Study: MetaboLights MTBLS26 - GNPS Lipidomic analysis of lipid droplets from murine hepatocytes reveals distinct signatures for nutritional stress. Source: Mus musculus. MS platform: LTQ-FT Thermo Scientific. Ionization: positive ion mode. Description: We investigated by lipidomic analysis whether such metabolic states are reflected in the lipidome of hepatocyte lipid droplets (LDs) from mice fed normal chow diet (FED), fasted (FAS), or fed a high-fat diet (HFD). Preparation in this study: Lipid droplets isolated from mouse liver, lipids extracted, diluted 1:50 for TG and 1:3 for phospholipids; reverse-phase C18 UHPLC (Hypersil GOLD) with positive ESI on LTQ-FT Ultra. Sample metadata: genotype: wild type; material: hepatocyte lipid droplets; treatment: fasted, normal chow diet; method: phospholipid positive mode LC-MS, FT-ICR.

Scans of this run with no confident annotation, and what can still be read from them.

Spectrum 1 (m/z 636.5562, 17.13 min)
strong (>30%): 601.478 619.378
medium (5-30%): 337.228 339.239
Best ion formula, uncertain: C39H74NO5+. Some main peaks are unassigned, so the spectrum may be mixed.

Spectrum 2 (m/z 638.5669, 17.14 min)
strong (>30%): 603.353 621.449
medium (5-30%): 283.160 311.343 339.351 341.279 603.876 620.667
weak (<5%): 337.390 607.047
Best ion formula, uncertain: C39H76NO5+. A better scan would help confirm this. Some main peaks are unassigned, so the spectrum may be mixed.

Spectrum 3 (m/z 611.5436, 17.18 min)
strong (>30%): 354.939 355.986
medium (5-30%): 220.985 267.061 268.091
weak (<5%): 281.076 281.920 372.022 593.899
Likely inorganic or metal-containing ion.

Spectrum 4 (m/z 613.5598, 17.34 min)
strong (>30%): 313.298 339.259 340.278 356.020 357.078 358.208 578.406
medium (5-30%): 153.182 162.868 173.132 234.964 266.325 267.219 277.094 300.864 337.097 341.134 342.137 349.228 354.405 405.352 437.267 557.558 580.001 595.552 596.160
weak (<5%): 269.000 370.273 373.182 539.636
Best ion formula, uncertain: C37H74NO5+. What was isolated is the M+1 isotope of that ion.

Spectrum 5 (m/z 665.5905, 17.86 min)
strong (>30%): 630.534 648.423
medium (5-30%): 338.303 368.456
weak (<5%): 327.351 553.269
Best ion formula, uncertain: C41H78NO5+. What was isolated is the M+1 isotope of that ion.

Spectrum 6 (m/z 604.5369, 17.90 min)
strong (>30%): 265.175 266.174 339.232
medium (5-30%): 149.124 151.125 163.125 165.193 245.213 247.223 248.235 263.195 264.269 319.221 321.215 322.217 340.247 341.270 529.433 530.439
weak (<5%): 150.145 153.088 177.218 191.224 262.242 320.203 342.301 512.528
Best ion formula, uncertain: C39H71O4+. What was isolated is the M+1 isotope of that ion.

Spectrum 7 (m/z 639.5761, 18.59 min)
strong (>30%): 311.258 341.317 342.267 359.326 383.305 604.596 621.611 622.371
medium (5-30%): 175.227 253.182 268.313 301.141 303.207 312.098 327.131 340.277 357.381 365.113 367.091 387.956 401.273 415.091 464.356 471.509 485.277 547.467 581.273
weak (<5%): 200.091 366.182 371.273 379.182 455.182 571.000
Best ion formula, uncertain: C39H76NO5+. What was isolated is the M+1 isotope of that ion.

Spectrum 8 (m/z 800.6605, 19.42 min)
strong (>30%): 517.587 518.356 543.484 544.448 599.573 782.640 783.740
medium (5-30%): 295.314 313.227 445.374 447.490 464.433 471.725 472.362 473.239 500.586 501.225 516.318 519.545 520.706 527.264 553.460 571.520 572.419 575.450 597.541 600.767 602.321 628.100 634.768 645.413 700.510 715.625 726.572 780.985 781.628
Tentatively the lipid HexCer 40:0;O4 (C46H91NO10, [M+H-H2O]+).
